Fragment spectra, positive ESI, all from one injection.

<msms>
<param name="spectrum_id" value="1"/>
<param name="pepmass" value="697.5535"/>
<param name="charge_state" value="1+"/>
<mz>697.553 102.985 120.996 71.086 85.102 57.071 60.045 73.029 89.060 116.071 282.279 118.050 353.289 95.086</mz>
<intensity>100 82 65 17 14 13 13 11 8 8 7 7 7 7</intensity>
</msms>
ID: Small ions: 118.050 C4H8NO3+, 116.071 C5H10NO2+, 95.086 C7H11+, 89.060 C4H9O2+, 85.102 C6H13+, 73.029 C3H5O2+, 71.086 C5H11+, 60.045 C2H6NO+, 57.071 C4H9+. RT 10.0 min.

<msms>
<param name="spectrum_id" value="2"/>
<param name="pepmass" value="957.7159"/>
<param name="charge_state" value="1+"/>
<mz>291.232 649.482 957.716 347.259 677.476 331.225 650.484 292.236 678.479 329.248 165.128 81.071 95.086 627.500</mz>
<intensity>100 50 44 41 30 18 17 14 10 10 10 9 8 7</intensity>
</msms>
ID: Small ions: 95.086 C7H11+, 81.071 C6H9+. RT 10.0 min.

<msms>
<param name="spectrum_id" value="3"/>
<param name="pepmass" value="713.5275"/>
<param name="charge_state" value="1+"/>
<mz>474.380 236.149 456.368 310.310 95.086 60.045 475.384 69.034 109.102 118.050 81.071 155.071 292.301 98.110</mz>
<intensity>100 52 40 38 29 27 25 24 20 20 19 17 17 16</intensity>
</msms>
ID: Small ions: 118.050 C4H8NO3+, 109.102 C8H13+, 95.086 C7H11+, 81.071 C6H9+, 69.034 C4H5O+. RT 10.1 min.

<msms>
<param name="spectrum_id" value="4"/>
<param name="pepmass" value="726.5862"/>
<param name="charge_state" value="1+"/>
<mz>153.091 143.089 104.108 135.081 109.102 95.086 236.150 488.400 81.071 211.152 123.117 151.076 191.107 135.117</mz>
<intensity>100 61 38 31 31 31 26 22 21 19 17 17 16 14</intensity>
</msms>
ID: Small ions: 135.117 C10H15+, 135.081 C9H11O+, 109.102 C8H13+, 104.108 C5H14NO+, 95.086 C7H11+, 81.071 C6H9+. Commonly read as 104.108 (choline), though other structures fit. RT 10.1 min.

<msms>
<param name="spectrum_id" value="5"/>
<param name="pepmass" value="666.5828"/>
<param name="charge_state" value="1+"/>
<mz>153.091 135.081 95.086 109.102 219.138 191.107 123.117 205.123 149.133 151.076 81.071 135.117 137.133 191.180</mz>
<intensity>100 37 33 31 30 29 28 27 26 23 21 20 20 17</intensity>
<ann>"C9H13O2+" "C9H11O+" "C7H11+" "C8H13+" "C14H19O2+" "C12H15O2+" "" "C13H17O2+" "C11H17+" "C9H11O2+" "C6H9+" "C10H15+" "C10H17+" "C14H23+"</ann>
</msms>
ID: Ion formula probably C44H76NO3+. (p = 0.65). RT 10.1 min.
Structure candidates for C44H72O3 [M+NH4]+, most likely first: CCCCCCCCCCCCCCCC(=O)Oc1cc2c(c(C)c1C)OC(C)(CCC=C(C)CCC=C(C)CCC=C(C)C)CC2 (in silico): 14%; other: 86%

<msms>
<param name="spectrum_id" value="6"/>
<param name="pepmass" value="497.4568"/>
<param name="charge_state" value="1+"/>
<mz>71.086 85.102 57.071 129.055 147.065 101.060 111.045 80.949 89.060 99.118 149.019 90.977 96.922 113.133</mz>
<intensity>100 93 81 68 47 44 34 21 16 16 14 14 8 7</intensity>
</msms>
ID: Small ions: 129.055 C6H9O3+, 113.133 C8H17+, 111.045 C6H7O2+, 101.060 C5H9O2+, 99.118 C7H15+, 89.060 C4H9O2+, 85.102 C6H13+, 71.086 C5H11+. Commonly read as 89.060 (polyethylene glycol unit), though other structures fit. RT 10.1 min.

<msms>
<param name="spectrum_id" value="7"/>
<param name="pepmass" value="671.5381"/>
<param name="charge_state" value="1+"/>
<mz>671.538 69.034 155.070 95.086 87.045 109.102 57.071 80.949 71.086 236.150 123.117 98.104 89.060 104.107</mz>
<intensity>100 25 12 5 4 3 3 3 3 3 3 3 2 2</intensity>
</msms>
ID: Small ions: 109.102 C8H13+, 104.107 C5H14NO+, 95.086 C7H11+, 89.060 C4H9O2+, 87.045 C4H7O2+, 71.086 C5H11+, 69.034 C4H5O+, 57.071 C4H9+. RT 10.1 min.

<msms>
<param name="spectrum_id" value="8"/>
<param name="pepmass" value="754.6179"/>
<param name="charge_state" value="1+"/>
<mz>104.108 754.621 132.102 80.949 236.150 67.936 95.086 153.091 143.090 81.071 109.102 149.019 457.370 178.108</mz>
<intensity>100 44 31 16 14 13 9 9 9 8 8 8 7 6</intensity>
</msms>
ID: Candidate ion formulas, none certain: C44H84NO8+ (score 0.83, explains 76%). Top candidate: [M+H]+ of C44H83NO8. Assuming C44H84NO8+: assigned ions: 236.150 C10H22NO5+, 178.108 C7H16NO4+, 153.091 C9H13O2+, 132.102 C6H14NO2+, 109.102 C8H13+, 104.108 C5H14NO+, 95.086 C7H11+, 81.071 C6H9+. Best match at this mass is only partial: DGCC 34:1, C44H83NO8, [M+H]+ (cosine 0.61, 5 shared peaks). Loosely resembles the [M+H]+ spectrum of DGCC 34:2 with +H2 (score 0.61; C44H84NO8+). RT 10.1 min.

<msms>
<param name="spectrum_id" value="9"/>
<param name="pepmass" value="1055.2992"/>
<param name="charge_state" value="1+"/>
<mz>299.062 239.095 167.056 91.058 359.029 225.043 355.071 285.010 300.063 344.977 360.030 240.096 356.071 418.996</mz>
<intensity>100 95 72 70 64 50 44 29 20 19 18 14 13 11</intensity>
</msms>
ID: Reads as siloxane background ion. (p = 0.95). RT 10.1 min.

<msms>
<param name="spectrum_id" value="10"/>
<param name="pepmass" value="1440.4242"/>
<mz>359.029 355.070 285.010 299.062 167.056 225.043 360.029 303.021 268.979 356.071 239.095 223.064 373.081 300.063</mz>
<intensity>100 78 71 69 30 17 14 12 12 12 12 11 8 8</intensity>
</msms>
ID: Reads as siloxane background ion. (p = 0.95). RT 10.1 min.

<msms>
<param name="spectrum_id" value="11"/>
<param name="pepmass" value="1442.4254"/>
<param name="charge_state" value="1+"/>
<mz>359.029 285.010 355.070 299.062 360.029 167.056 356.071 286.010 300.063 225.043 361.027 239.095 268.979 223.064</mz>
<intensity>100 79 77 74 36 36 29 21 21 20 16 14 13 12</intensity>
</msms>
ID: Reads as siloxane background ion. (p = 0.95). RT 10.1 min.

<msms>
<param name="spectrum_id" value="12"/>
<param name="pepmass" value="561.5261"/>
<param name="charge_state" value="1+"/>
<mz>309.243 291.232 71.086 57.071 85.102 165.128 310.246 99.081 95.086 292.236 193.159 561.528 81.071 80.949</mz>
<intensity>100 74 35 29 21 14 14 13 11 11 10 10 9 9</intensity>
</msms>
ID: Candidate ion formulas, none certain: C37H69O3+ (score 0.56, explains 88%). Assuming C37H69O3+: fragments: 309.243 C19H33O3+, 291.232 C19H31O2+, 193.159 C13H21O+, 165.128 C11H17O+, 99.081 C6H11O+, 95.086 C7H11+, 85.102 C6H13+, 81.071 C6H9+, 71.086 C5H11+, 57.071 C4H9+. RT 10.2 min.

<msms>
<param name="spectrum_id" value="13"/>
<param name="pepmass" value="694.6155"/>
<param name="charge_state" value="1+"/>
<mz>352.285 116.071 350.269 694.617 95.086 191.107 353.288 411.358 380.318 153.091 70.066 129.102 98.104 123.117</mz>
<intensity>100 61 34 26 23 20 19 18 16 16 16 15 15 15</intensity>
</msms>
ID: Small ions: 116.071 C5H10NO2+, 95.086 C7H11+, 70.066 C4H8N+. Commonly read as 70.066 (proline immonium), though other structures fit. RT 10.2 min.

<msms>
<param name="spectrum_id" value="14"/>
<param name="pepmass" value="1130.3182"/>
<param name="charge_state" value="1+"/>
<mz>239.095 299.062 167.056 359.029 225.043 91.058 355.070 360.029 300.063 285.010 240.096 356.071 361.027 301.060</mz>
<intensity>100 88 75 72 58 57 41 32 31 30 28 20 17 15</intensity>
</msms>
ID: Reads as siloxane background ion. (p = 0.95). RT 10.2 min.

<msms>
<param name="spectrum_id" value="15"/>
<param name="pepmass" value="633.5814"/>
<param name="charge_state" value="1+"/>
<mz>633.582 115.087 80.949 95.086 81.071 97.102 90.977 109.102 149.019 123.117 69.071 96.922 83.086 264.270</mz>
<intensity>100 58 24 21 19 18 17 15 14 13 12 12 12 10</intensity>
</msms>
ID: Small ions: 115.087 C5H11N2O+, 109.102 C8H13+, 97.102 C7H13+, 95.086 C7H11+, 83.086 C6H11+, 81.071 C6H9+, 69.071 C5H9+. RT 10.2 min.

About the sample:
Source: Mus musculus
Mass spectrometer: Q Exactive Plus
Study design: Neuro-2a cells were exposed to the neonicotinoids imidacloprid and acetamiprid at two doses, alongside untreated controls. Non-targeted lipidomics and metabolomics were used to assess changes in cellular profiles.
Material: cells
Treatment: imidacloprid
Strain: Neuro-2a
Dataset: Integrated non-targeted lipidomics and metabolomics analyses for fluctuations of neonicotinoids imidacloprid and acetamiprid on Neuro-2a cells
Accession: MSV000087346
